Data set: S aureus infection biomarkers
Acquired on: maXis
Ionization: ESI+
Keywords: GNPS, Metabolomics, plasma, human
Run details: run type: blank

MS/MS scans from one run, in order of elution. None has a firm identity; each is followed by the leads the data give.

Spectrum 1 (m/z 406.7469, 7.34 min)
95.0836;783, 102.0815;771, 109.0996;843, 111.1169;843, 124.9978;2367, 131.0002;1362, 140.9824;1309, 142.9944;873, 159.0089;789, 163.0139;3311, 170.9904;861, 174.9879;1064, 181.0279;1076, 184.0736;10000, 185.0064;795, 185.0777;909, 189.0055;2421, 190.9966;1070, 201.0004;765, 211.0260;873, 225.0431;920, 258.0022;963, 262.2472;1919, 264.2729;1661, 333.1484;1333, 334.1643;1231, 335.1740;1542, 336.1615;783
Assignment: By mass alone: 111.1169 C8H15+. Formula: undetermined. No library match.

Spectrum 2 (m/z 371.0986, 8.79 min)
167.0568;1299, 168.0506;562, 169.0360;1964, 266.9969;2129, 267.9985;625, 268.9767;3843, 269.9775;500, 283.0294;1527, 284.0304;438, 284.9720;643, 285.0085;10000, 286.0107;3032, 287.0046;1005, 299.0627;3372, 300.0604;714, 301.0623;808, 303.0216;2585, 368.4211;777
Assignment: Reads as siloxane background ion. Confidence 0.95.

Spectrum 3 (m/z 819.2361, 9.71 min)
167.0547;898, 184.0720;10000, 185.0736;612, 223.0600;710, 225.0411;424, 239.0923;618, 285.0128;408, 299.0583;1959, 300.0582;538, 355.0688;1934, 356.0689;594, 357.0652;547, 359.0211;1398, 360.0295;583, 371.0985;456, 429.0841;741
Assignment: Reads as siloxane background ion. This scan alone may not settle the call. Confidence 0.93.
